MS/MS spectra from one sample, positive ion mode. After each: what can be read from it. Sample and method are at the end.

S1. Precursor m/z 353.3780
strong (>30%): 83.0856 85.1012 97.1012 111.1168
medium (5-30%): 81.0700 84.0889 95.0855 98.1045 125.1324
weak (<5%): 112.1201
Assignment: Ion C24H49O+, likely [M+H]+ of C24H48O; structure open. Likely class: Fatty Acyls. (p = 0.84). Elutes at 9.7 min.
Assigned peaks: m/z 81.0700 C6H9+; m/z 83.0856 C6H11+; m/z 85.1012 C6H13+; m/z 95.0855 C7H11+; m/z 97.1012 C7H13+; m/z 111.1168 C8H15+; m/z 125.1324 C9H17+

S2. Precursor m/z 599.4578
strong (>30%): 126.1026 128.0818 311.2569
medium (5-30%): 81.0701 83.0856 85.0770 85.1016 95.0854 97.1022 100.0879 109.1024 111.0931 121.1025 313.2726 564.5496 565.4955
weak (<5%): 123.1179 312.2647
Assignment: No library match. No confident formula. By mass alone: 95.0854 C7H11+, 85.1016 C6H13+, 85.0770 C4H9N2+, 83.0856 C6H11+, 81.0701 C6H9+. Elutes at 9.7 min.

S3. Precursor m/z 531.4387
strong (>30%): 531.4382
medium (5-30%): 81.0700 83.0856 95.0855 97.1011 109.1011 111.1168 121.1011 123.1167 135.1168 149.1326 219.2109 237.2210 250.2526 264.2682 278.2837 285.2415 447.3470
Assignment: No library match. Tentative formulas, best first: C29H59N2O6+ 0.14. By mass alone: 149.1326 C11H17+, 111.1168 C8H15+, 109.1011 C8H13+, 97.1011 C7H13+, 95.0855 C7H11+, 83.0856 C6H11+, 81.0700 C6H9+. Elutes at 9.7 min.

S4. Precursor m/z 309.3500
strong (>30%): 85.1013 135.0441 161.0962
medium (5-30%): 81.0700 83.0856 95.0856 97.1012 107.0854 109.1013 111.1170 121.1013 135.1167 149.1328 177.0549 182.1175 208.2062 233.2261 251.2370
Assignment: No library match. No confident formula. By mass alone: 111.1170 C8H15+, 109.1013 C8H13+, 107.0854 C8H11+, 97.1012 C7H13+, 95.0856 C7H11+, 85.1013 C6H13+, 83.0856 C6H11+, 81.0700 C6H9+. Elutes at 9.8 min.

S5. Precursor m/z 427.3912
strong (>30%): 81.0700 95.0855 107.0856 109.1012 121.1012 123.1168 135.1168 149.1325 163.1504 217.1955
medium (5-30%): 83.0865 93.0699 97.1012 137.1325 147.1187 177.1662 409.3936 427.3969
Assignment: Best ion formula, uncertain: C30H51O+. This ion alone may not settle the call. (p = 0.66). Elutes at 9.8 min.
Assigned peaks: m/z 81.0700 C6H9+; m/z 83.0865 C6H11+; m/z 93.0699 C7H9+; m/z 95.0855 C7H11+; m/z 97.1012 C7H13+; m/z 107.0856 C8H11+; m/z 109.1012 C8H13+; m/z 137.1325 C10H17+; m/z 149.1325 C11H17+; m/z 217.1955 C16H25+; m/z 427.3969 C30H51O+ precursor

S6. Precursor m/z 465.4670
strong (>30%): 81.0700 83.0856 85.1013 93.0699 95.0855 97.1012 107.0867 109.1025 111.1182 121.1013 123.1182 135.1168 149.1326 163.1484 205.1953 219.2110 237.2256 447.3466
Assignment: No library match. Tentative formulas, best first: C31H61O2+ 0.39. By mass alone: 163.1484 C12H19+, 149.1326 C11H17+, 97.1012 C7H13+, 95.0855 C7H11+, 93.0699 C7H9+, 85.1013 C6H13+, 83.0856 C6H11+, 81.0700 C6H9+. Elutes at 9.8 min.

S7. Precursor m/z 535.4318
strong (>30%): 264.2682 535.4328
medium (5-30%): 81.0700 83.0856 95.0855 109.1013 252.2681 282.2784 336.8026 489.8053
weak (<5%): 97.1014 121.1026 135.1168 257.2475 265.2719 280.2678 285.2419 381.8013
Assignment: Best ion formula, uncertain: C31H60NaO5+. This ion alone may not settle the call. Elutes at 9.8 min.

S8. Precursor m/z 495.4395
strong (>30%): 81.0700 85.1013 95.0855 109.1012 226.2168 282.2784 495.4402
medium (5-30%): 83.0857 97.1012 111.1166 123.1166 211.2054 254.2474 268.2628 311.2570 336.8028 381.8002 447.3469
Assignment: Best ion formula, uncertain: C31H59O4+. (p = 0.82). Elutes at 9.8 min.
Assigned peaks: m/z 81.0700 C6H9+; m/z 83.0857 C6H11+; m/z 85.1013 C6H13+; m/z 95.0855 C7H11+; m/z 97.1012 C7H13+; m/z 109.1012 C8H13+; m/z 111.1166 C8H15+; m/z 211.2054 C14H27O+; m/z 311.2570 C19H35O3+ (C12H24O lost); m/z 495.4402 C31H59O4+ precursor

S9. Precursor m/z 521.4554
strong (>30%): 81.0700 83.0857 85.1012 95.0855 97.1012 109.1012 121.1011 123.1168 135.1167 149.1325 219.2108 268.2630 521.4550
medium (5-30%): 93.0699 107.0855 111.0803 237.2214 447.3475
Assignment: Best ion formula, uncertain: C33H61O4+. Elutes at 9.9 min.
Assigned peaks: m/z 81.0700 C6H9+; m/z 83.0857 C6H11+; m/z 85.1012 C6H13+; m/z 93.0699 C7H9+; m/z 95.0855 C7H11+; m/z 97.1012 C7H13+; m/z 107.0855 C8H11+; m/z 109.1012 C8H13+; m/z 111.0803 C7H11O+; m/z 149.1325 C11H17+; m/z 219.2108 C16H27+; m/z 237.2214 C16H29O+; m/z 521.4550 C33H61O4+ precursor

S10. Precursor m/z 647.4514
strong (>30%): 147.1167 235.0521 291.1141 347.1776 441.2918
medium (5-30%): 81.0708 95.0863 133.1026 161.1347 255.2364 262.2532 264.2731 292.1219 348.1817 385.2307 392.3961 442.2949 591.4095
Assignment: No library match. No confident formula. By mass alone: 147.1167 C11H15+, 95.0863 C7H11+, 81.0708 C6H9+. Elutes at 9.9 min.

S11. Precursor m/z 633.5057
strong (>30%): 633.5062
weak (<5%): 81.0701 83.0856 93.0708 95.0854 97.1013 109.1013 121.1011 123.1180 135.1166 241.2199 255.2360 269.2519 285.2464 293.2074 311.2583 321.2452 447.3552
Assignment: Composition C37H70NaO6+; not identified further. This ion alone may not settle the call. (p = 0.97). Elutes at 9.9 min.
Assigned peaks: m/z 81.0701 C6H9+; m/z 83.0856 C6H11+; m/z 93.0708 C7H9+; m/z 95.0854 C7H11+; m/z 97.1013 C7H13+; m/z 109.1013 C8H13+; m/z 293.2074 C16H30NaO3+; m/z 311.2583 C19H35O3+; m/z 633.5062 C37H70NaO6+ precursor

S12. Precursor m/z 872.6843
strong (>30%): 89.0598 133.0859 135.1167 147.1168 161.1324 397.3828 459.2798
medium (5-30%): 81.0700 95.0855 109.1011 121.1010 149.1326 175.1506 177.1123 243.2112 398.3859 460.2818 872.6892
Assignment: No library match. No confident formula. By mass alone: 161.1324 C12H17+, 149.1326 C11H17+, 147.1168 C11H15+, 109.1011 C8H13+, 95.0855 C7H11+, 89.0598 C4H9O2+, 81.0700 C6H9+. Elutes at 9.9 min.

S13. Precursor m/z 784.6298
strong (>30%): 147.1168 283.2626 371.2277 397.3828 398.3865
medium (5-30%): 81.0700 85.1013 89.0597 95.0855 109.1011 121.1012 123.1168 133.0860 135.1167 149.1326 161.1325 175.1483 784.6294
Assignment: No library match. No confident formula. By mass alone: 161.1325 C12H17+, 149.1326 C11H17+, 147.1168 C11H15+, 109.1011 C8H13+, 95.0855 C7H11+, 89.0597 C4H9O2+, 85.1013 C6H13+, 81.0700 C6H9+. Elutes at 9.9 min.

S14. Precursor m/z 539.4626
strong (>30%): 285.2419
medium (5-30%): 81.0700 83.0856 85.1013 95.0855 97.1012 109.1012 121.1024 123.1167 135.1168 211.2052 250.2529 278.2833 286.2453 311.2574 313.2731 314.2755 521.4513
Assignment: Ion C33H63O5+, likely [M+H]+ of C33H62O5; structure open. (p = 0.85). Elutes at 9.9 min.
Assigned peaks: m/z 81.0700 C6H9+; m/z 83.0856 C6H11+; m/z 85.1013 C6H13+; m/z 95.0855 C7H11+; m/z 97.1012 C7H13+; m/z 109.1012 C8H13+; m/z 211.2052 C14H27O+; m/z 285.2419 C17H33O3+; m/z 311.2574 C19H35O3+; m/z 313.2731 C19H37O3+

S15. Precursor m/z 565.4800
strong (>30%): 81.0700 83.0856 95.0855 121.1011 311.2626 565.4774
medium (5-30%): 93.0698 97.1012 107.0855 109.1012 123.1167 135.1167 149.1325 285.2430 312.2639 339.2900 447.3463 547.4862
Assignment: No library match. No confident formula. By mass alone: 149.1325 C11H17+, 109.1012 C8H13+, 107.0855 C8H11+, 97.1012 C7H13+, 95.0855 C7H11+, 93.0698 C7H9+, 83.0856 C6H11+, 81.0700 C6H9+. Elutes at 10.0 min.

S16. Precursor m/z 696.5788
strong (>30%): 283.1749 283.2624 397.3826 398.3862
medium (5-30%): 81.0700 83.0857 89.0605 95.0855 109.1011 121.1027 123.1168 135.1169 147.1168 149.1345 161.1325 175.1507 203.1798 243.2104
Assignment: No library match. No confident formula. By mass alone: 161.1325 C12H17+, 147.1168 C11H15+, 109.1011 C8H13+, 95.0855 C7H11+, 89.0605 C4H9O2+, 83.0857 C6H11+, 81.0700 C6H9+. Elutes at 10.0 min.

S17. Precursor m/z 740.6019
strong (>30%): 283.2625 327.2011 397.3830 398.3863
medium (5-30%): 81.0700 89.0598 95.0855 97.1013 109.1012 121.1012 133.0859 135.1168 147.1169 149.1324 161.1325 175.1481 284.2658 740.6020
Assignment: Ion C43H82NO8+, likely [M+NH4]+ of C43H78O8; structure open. (p = 0.88). Elutes at 10.0 min.
Possible structures for C43H78O8 [M+NH4]+ (probability): CCC(CCC(C)C1CCC2C3CC=C4CC(OCCOCCOCCOCCOCCOCCOCCO)CCC4(C)C3CCC12C)C(C)C (in silico) (0.17); something else (0.83)
Assigned peaks: m/z 81.0700 C6H9+; m/z 95.0855 C7H11+; m/z 97.1013 C7H13+; m/z 109.1012 C8H13+; m/z 147.1169 C11H15+; m/z 149.1324 C11H17+; m/z 161.1325 C12H17+; m/z 175.1481 C13H19+; m/z 283.2625 C18H35O2+; m/z 327.2011 C14H31O8+; m/z 397.3830 C29H49+; m/z 740.6020 C43H82NO8+ precursor

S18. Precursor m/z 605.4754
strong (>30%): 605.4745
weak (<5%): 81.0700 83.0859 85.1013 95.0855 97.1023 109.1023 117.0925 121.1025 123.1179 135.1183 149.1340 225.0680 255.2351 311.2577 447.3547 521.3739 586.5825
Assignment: Best ion formula, uncertain: C35H66NaO6+. Elutes at 10.0 min.

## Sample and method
Organisms in the study include: Homo sapiens, Propionibacterium acnes
Mass spectrometer: Q Exactive
Preparation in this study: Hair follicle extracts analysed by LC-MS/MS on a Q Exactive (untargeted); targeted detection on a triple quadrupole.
Study: hair follicles propimycin detection
MassIVE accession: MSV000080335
